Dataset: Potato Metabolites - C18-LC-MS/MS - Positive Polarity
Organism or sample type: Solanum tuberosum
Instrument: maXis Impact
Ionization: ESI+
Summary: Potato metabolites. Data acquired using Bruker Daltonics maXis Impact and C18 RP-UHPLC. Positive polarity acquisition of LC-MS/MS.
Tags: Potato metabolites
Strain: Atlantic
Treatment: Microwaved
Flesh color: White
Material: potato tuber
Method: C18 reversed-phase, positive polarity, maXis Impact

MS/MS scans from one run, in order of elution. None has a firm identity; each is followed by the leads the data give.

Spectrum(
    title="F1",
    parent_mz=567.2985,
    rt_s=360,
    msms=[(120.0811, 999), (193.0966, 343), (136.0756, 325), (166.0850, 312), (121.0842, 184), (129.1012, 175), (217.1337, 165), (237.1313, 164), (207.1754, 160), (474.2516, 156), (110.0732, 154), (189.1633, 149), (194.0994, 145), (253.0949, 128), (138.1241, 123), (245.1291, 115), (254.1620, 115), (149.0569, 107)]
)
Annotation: By mass alone: 120.0811 C8H10N+. Often a marker: 120.0811 (phenylalanine immonium); isomers are possible. No confident formula. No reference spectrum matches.

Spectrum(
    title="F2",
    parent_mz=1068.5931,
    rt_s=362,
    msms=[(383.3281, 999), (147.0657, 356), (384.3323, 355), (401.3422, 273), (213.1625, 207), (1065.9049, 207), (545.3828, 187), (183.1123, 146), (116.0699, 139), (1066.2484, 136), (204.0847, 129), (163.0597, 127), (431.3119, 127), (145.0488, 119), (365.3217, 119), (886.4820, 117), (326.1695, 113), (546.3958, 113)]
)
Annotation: Likely formula C51H86O22 ([M+NH4]+, ion C51H90NO22+). Likely class: Steroids and steroid derivatives.
Peak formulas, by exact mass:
  886.4820 C37H76NO22+
  431.3119 C27H43O4+
  401.3422 C27H45O2+
  383.3281 C27H43O+
  365.3217 C27H41+
  326.1695 C17H26O6+•
  213.1625 C16H21+
  163.0597 C6H11O5+
  147.0657 C6H11O4+
  145.0488 C6H9O4+
Possible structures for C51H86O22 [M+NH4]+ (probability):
  CC(CCC(O)C(C)C1C(O)CC2C3CC=C4CC(OC5OC(CO)C(O)C(O)C5OC5OC(C)C(OC6OC(C)C(O)C(O)C6O)C(O)C5O)CCC4(C)C3CCC21C)COC1OC(CO)C(O)C(O)C1O, p=7%
  CC(CCC1(O)OC2CC3C4CCC5CC(OC6OC(CO)C(OC7OC(C)C(O)C(O)C7O)C(O)C6OC6OC(C)C(O)C(O)C6O)CCC5(C)C4CCC3(C)C2C1C)COC1OC(CO)C(O)C(O)C1O, p=6%
  CC(C)CCC(O)C(C)C1C(OC2OC(CO)C(O)C(O)C2O)CC2C3CC=C4CC(OC5OC(CO)C(OC6OC(C)C(O)C(O)C6O)C(O)C5OC5OC(C)C(O)C(O)C5O)CCC4(C)C3CC(O)C21C, p=5%
  none of these, p=82%

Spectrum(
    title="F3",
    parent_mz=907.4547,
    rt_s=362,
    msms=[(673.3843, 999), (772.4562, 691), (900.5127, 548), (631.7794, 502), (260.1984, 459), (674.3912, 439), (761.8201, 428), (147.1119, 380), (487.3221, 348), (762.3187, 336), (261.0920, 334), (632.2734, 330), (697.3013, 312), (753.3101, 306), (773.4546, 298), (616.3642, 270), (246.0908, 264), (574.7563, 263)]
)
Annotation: By mass alone: 147.1119 C6H15N2O2+. No confident formula. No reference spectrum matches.

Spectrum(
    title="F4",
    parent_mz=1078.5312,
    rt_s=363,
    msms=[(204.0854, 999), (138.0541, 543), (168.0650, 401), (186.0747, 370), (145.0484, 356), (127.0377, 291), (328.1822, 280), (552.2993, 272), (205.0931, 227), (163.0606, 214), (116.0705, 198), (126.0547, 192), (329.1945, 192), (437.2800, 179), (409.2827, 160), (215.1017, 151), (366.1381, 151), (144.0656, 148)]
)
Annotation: By mass alone: 144.0656 C6H10NO3+, 116.0705 C5H10NO2+. No confident formula. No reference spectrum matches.

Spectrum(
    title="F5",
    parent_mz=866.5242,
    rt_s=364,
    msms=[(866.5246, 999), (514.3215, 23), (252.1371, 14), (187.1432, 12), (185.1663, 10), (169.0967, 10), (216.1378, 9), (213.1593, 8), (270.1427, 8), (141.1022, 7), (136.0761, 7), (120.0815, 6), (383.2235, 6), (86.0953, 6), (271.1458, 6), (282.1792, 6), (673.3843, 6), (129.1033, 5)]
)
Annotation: By mass alone: 136.0761 C8H10NO+, 120.0815 C8H10N+, 86.0953 C5H12N+. Often a marker: 136.0761 (tyrosine immonium), 120.0815 (phenylalanine immonium), 86.0953 (leucine or isoleucine immonium); isomers are possible. No confident formula. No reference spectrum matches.

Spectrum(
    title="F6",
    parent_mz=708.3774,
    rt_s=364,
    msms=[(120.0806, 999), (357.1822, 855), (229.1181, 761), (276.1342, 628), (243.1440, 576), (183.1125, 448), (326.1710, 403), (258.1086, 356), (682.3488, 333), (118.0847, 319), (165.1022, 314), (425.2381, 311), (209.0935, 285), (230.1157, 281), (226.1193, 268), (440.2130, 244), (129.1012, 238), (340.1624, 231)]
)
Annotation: By mass alone: 120.0806 C8H10N+. Often a marker: 120.0806 (phenylalanine immonium); isomers are possible. No confident formula. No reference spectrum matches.

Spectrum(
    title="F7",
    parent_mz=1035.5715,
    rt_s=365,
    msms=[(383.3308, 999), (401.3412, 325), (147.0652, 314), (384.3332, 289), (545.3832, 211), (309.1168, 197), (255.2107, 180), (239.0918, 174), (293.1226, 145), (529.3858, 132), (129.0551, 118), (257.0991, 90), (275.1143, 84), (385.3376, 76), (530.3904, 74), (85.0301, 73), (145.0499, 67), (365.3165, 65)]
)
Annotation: Ion formula probably C51H87O21+.
Peak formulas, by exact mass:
  401.3412 C27H45O2+
  383.3308 C27H43O+
  309.1168 C12H21O9+
  293.1226 C12H21O8+
  255.2107 C19H27+
  239.0918 C12H15O5+
  147.0652 C6H11O4+
  145.0499 C6H9O4+
  129.0551 C6H9O3+

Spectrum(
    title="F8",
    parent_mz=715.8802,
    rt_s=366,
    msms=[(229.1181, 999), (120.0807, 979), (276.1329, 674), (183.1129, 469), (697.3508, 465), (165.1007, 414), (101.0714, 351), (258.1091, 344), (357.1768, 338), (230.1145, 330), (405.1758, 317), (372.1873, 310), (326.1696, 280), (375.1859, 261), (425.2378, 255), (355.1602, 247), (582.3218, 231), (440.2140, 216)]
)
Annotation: By mass alone: 120.0807 C8H10N+, 101.0714 C4H9N2O+. Often a marker: 120.0807 (phenylalanine immonium); isomers are possible. No confident formula. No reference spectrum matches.

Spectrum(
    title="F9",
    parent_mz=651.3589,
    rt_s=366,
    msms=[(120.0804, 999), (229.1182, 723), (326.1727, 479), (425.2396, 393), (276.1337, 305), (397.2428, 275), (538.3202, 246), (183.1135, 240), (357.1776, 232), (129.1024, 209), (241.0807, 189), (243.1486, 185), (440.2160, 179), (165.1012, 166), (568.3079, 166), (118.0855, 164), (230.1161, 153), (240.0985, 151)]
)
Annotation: By mass alone: 120.0804 C8H10N+, 118.0855 C5H12NO2+. Often a marker: 120.0804 (phenylalanine immonium); isomers are possible. No confident formula. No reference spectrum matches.

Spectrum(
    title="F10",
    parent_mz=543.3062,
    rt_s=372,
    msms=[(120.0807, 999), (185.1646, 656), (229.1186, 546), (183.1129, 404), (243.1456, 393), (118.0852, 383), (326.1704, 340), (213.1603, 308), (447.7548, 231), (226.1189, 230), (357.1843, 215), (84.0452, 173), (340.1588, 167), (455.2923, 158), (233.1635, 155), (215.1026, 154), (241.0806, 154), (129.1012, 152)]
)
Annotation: By mass alone: 120.0807 C8H10N+, 118.0852 C5H12NO2+, 84.0452 C4H6NO+. Often a marker: 120.0807 (phenylalanine immonium), 84.0452 (glutamate or glutamine fragment); isomers are possible. No confident formula. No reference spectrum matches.

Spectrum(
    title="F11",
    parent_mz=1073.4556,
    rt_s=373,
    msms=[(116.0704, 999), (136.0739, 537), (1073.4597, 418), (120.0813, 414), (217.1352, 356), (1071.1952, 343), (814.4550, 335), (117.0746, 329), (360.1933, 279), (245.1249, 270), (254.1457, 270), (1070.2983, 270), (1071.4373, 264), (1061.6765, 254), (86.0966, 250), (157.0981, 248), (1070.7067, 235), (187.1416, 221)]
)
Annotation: By mass alone: 120.0813 C8H10N+, 116.0704 C5H10NO2+, 86.0966 C5H12N+. Often a marker: 120.0813 (phenylalanine immonium), 86.0966 (leucine or isoleucine immonium); isomers are possible. No confident formula. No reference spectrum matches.

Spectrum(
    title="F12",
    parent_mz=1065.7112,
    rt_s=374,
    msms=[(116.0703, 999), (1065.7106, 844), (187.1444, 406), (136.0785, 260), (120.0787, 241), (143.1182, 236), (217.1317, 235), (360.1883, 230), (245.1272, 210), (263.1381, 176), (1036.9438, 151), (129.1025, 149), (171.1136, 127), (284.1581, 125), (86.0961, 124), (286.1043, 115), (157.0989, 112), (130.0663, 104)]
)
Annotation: By mass alone: 116.0703 C5H10NO2+, 86.0961 C5H12N+. No confident formula. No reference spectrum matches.

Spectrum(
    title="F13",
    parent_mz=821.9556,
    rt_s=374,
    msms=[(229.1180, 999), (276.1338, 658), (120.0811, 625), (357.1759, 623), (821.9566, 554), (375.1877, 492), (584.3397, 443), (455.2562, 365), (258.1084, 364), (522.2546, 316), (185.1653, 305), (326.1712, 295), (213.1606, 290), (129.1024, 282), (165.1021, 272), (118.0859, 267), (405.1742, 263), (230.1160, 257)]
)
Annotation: By mass alone: 120.0811 C8H10N+, 118.0859 C5H12NO2+. Often a marker: 120.0811 (phenylalanine immonium); isomers are possible. No confident formula. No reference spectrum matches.

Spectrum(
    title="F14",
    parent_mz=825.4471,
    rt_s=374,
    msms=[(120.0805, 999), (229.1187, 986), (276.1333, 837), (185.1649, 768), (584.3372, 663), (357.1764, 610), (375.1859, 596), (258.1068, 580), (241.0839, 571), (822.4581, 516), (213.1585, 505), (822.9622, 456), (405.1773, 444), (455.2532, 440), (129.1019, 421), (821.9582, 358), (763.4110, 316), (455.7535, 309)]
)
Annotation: By mass alone: 120.0805 C8H10N+. Often a marker: 120.0805 (phenylalanine immonium); isomers are possible. No confident formula. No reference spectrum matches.

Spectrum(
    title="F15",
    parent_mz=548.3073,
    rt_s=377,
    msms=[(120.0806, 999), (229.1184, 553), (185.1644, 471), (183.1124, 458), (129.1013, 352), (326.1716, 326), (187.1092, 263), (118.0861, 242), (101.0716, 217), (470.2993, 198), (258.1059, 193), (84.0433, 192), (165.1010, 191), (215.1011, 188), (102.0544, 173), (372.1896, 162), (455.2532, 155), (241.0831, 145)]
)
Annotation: By mass alone: 120.0806 C8H10N+, 118.0861 C5H12NO2+, 102.0544 C4H8NO2+, 101.0716 C4H9N2O+. Often a marker: 120.0806 (phenylalanine immonium); isomers are possible. No confident formula. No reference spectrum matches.

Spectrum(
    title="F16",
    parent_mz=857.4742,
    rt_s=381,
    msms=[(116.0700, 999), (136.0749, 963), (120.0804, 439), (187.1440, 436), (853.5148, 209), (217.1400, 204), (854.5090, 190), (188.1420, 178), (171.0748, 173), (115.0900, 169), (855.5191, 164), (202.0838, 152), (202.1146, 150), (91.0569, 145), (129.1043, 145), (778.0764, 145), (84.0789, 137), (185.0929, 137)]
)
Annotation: By mass alone: 120.0804 C8H10N+, 116.0700 C5H10NO2+. Often a marker: 120.0804 (phenylalanine immonium); isomers are possible. No confident formula. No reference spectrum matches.

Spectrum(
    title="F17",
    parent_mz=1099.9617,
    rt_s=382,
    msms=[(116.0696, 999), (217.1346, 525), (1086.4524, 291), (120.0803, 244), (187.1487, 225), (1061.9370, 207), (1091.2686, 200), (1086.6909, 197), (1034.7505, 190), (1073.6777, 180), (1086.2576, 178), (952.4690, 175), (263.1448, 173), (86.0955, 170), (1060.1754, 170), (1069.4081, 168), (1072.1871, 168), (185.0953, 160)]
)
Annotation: By mass alone: 120.0803 C8H10N+, 116.0696 C5H10NO2+, 86.0955 C5H12N+. Often a marker: 120.0803 (phenylalanine immonium), 86.0955 (leucine or isoleucine immonium); isomers are possible. No confident formula. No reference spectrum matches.

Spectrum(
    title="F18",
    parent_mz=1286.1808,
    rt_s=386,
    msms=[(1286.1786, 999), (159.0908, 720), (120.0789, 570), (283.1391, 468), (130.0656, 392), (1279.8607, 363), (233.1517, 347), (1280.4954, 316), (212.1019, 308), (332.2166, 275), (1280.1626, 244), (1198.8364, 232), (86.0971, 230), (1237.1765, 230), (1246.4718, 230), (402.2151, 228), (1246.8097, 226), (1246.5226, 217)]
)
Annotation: By mass alone: 130.0656 C9H8N+, 86.0971 C5H12N+. Often a marker: 130.0656 (indole methylene), 86.0971 (leucine or isoleucine immonium); isomers are possible. No confident formula. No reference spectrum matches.

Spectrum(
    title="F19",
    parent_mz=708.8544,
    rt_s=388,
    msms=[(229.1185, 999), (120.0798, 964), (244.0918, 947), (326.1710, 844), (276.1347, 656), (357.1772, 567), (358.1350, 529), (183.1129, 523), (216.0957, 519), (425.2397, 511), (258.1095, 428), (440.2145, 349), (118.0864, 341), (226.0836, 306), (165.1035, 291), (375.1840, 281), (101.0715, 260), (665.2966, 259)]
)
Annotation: By mass alone: 118.0864 C5H12NO2+, 101.0715 C4H9N2O+. No confident formula. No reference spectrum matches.

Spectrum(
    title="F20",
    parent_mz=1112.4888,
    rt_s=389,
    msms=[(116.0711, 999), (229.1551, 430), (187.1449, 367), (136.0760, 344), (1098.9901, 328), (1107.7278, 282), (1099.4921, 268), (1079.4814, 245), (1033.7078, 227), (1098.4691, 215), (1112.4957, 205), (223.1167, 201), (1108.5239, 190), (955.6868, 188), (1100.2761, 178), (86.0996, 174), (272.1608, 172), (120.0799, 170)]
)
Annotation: By mass alone: 116.0711 C5H10NO2+. No confident formula. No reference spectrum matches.

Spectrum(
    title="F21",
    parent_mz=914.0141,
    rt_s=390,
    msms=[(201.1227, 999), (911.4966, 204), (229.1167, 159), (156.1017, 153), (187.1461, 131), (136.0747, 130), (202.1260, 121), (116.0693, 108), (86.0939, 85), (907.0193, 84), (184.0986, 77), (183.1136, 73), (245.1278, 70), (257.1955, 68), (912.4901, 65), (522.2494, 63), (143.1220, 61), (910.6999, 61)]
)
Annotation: By mass alone: 116.0693 C5H10NO2+. No confident formula. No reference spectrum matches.

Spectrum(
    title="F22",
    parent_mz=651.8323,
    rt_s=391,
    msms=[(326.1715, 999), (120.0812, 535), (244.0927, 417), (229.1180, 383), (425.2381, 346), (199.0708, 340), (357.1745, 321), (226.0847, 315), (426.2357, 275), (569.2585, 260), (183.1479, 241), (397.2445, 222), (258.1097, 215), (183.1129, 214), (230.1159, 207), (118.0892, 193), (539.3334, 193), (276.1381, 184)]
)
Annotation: By mass alone: 120.0812 C8H10N+. Often a marker: 120.0812 (phenylalanine immonium); isomers are possible. No confident formula. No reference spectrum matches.

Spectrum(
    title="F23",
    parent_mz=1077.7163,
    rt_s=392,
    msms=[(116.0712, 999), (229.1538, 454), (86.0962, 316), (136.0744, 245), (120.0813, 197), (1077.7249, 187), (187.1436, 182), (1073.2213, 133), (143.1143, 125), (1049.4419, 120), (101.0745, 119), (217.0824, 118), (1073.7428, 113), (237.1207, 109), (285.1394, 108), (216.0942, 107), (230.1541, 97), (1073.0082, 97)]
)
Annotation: By mass alone: 120.0813 C8H10N+, 116.0712 C5H10NO2+, 86.0962 C5H12N+. Often a marker: 120.0813 (phenylalanine immonium), 86.0962 (leucine or isoleucine immonium); isomers are possible. No confident formula. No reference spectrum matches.

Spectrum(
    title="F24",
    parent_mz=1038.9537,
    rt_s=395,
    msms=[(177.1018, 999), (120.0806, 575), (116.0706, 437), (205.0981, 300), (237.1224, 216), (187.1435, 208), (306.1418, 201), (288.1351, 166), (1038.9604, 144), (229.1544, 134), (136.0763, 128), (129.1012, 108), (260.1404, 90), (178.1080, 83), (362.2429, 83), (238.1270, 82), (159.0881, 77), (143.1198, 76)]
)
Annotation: By mass alone: 136.0763 C8H10NO+, 120.0806 C8H10N+, 116.0706 C5H10NO2+. Often a marker: 120.0806 (phenylalanine immonium); isomers are possible. No confident formula. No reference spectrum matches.

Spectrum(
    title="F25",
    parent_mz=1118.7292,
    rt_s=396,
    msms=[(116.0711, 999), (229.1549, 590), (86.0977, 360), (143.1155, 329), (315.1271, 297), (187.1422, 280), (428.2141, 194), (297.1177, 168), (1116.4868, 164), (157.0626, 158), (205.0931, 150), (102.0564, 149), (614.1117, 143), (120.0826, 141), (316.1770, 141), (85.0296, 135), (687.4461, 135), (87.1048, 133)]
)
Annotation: Ion formula probably C54H96N13O12+.
Peak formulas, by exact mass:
  229.1549 C11H21N2O3+
  157.0626 C9H7N3+•
  116.0711 C5H10NO2+
Possible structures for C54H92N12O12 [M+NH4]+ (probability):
  Permetin A, CCC(C)C1CC(=O)NC(CCN)C(=O)NC(C(C)CC)C(=O)NC(CCN)C(=O)NC(Cc2ccccc2)C(=O)NC(CC(C)C)C(=O)NC(CCN)C(=O)NC(C(C)C)C(=O)NC(CC(C)C)C(=O)NC(CO)C(=O)O1, p=19%
  CCC(C)C1NC(=O)C(C(C)N)NC(=O)CC(C(C)C)OC(=O)C(C(C)O)NC(=O)C(CC(C)C)NC(=O)C(C(C)C)NC(=O)C(C(C)N)NC(=O)C(CC(C)C)NC(=O)C(Cc2ccccc2)NC(=O)C(C(C)N)NC1=O, p=4%
  none of these, p=77%
